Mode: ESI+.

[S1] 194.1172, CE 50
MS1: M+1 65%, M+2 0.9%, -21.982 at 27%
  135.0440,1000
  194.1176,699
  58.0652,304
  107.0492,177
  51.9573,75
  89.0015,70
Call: Neutral losses: C3H9N to 135.0440. Formula: undetermined. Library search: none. tR 825 s.

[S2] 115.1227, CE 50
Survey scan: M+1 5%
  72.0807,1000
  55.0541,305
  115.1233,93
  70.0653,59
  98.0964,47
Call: C6H15N2+; most likely C6H14N2 as [M+H]+. No structure assigned. tR 826 s.
Ranked candidates for C6H14N2 [M+H]+: 2,4,5-trimethylimidazolidine, CC1NC(C)C(C)N1 (5%); 2-methyl-1,3-diazepane, CC1NCCCCN1 (4%); N'-ethenylbutane-1,4-diamine, C=CNCCCCN (4%); 2-(aziridin-1-yl)-2-methylpropan-1-amine, CC(C)(CN)N1CC1 (3%); none of these (84%)
Peak assignments: 55.0541 C4H7+ (loss of C2H8N2); 70.0653 C4H8N+ (loss of C2H7N); 72.0807 C4H10N+ (loss of C2H5N); 98.0964 C6H12N+ (loss of NH3); 115.1233 precursor

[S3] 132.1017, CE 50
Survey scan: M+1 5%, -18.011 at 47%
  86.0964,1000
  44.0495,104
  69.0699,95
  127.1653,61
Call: Likely Leucine, CC(C)CC(N)C(=O)O or a close isomer (C6H13NO2, [M+H]+). Class: Carboxylic acids and derivatives. tR 826 s.
Ranked candidates for C6H13NO2 [M+H]+: Leucine, CC(C)CC(N)C(=O)O (82%); none of these (18%)
Peak assignments: 44.0495 C2H6N+ (loss of C4H8O2); 69.0699 C5H9+ (loss of CH5NO2); 86.0964 C5H12N+ (loss of CH2O2)

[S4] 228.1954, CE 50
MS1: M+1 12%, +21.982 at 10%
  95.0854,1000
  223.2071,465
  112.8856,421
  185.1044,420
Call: Composition C13H26NO2+; not identified further. tR 826 s.

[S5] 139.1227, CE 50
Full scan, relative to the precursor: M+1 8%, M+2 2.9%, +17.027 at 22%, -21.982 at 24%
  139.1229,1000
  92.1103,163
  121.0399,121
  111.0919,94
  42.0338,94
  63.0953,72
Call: Composition C8H15N2+; not identified further. This scan alone may not settle the call. tR 826 s.

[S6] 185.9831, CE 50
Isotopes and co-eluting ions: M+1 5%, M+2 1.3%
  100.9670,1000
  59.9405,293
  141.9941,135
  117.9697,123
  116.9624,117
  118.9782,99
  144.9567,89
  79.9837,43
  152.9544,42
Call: Reads as inorganic or metal-containing ion. tR 827 s.

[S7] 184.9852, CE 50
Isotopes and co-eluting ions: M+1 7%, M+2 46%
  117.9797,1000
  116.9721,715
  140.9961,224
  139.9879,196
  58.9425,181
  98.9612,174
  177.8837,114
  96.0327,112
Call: Reads as inorganic or metal-containing ion. tR 827 s.

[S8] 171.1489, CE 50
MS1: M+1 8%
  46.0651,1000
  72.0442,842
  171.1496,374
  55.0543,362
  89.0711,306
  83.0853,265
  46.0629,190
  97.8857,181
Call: Likely 3-Cyclohexyl-1,1-dimethylurea, CN(C)C(=O)NC1CCCCC1 (C9H18N2O, [M+H]+). Class: Organic carbonic acids and derivatives. tR 827 s.
Ranked candidates for C9H18N2O [M+H]+: 3-Cyclohexyl-1,1-dimethylurea, CN(C)C(=O)NC1CCCCC1 (87%); none of these (13%)
Peak assignments: 46.0651 C2H8N+; 55.0543 C4H7+; 72.0442 C3H6NO+ (loss of C6H13N); 83.0853 C6H11+ (loss of C3H8N2O); 89.0711 C3H9N2O+ (loss of C6H10); 171.1496 precursor

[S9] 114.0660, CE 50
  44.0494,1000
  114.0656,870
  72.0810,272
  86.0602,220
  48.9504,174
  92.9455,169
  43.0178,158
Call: Candidate ion formulas, none certain: C4H8N3O+ 0.19. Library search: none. The spectrum may be mixed. tR 828 s.

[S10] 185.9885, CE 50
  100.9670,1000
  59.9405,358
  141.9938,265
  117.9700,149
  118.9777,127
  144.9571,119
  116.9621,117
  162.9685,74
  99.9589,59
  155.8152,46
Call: Reads as inorganic or metal-containing ion. The spectrum may be mixed. tR 828 s.

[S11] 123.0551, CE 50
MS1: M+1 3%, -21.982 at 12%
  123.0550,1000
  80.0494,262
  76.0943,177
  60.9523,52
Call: C6H7N2O+; most likely C6H6N2O as [M+H]+. No structure assigned. tR 828 s.
Ranked candidates for C6H6N2O [M+H]+: Nicotinamide, NC(=O)c1cccnc1 (32%); 4H-pyrrolo[1,2-e][1,2,5]oxadiazine, C1=NOc2cccn2C1 (15%); Isonicotinamide, NC(=O)c1ccncc1 (11%); none of these (42%)
Peak assignments: 80.0494 C5H6N+ (loss of HNCO); 123.0550 precursor

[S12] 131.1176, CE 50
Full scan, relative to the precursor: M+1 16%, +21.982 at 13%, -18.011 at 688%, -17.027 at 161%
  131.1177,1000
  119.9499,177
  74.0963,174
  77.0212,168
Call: Best ion formula, uncertain: C6H15N2O+. tR 829 s.

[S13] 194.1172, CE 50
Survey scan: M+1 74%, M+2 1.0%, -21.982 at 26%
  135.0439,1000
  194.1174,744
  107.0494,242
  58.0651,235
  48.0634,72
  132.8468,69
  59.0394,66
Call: Neutral losses: C3H9N to 135.0439. Formula: undetermined. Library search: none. tR 829 s.

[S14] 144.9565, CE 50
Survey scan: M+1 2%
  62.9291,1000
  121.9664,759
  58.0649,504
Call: Reads as inorganic or metal-containing ion. tR 829 s.

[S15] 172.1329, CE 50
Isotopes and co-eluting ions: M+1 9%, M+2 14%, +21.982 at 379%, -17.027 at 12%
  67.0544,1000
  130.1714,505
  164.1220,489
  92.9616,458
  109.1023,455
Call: Composition C9H18NO2+; not identified further. tR 829 s.

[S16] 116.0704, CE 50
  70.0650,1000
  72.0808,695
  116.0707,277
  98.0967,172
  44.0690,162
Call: C5H10NO2+; most likely C5H9NO2 as [M+H]+. No structure assigned. The spectrum may be mixed. tR 829 s.
Peak assignments: 70.0650 C4H8N+ (loss of CH2O2); 72.0808 C4H10N+ (loss of CO2); 116.0707 precursor

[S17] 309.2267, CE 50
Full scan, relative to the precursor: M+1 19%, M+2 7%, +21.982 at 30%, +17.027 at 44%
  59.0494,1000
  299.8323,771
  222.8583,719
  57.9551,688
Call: Best ion formula, uncertain: C15H33O6+. This scan alone may not settle the call. Much of the strong signal is not assigned to this ion. tR 830 s.

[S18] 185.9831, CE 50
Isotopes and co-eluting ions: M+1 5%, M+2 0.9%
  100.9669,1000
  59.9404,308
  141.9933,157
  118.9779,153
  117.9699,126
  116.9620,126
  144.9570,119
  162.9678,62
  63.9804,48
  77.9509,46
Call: Reads as inorganic or metal-containing ion. tR 831 s.

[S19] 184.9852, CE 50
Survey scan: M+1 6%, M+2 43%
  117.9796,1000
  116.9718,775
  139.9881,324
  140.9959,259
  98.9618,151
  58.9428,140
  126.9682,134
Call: Reads as inorganic or metal-containing ion. tR 831 s.

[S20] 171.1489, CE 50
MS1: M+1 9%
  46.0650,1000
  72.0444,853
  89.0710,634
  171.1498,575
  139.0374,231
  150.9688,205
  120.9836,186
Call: Likely 3-Cyclohexyl-1,1-dimethylurea, CN(C)C(=O)NC1CCCCC1 (C9H18N2O, [M+H]+). Class: Organic carbonic acids and derivatives. tR 832 s.
Ranked candidates for C9H18N2O [M+H]+: 3-Cyclohexyl-1,1-dimethylurea, CN(C)C(=O)NC1CCCCC1 (88%); none of these (12%)
Peak assignments: 46.0650 C2H8N+; 72.0444 C3H6NO+ (loss of C6H13N); 89.0710 C3H9N2O+ (loss of C6H10); 171.1498 precursor

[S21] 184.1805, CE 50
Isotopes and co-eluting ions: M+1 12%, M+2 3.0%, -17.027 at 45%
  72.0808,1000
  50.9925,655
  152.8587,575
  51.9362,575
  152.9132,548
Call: Composition C10H22N3+; not identified further. This scan alone may not settle the call. Much of the strong signal is not assigned to this ion. tR 832 s.

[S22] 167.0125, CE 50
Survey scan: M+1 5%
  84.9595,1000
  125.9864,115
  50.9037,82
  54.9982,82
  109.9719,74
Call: Reads as inorganic or metal-containing ion. tR 833 s.

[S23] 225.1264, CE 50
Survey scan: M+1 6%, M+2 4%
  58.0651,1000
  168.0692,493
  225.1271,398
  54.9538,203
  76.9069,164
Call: Best ion formula, uncertain: C8H21N2O3S+. tR 833 s.
Peak assignments: 58.0651 C3H8N+; 168.0692 C5H14NO3S+ (loss of C3H7N); 225.1271 precursor

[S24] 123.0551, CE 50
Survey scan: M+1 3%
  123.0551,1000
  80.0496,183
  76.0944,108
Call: C6H7N2O+; most likely C6H6N2O as [M+H]+. No structure assigned. This scan alone may not settle the call. tR 833 s.
Ranked candidates for C6H6N2O [M+H]+: Nicotinamide, NC(=O)c1cccnc1 (39%); 4H-pyrrolo[1,2-e][1,2,5]oxadiazine, C1=NOc2cccn2C1 (7%); Isonicotinamide, NC(=O)c1ccncc1 (7%); none of these (47%)
Peak assignments: 80.0496 C5H6N+ (loss of HNCO); 123.0551 precursor

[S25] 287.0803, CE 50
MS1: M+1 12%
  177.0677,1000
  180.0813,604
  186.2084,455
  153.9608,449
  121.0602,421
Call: Best ion formula, uncertain: C9H21O6P2+. This scan alone may not settle the call. tR 833 s.

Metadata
Mass spectrometer: Thermo Orbitrap Exploris 240
Run details: run type: blank
Study: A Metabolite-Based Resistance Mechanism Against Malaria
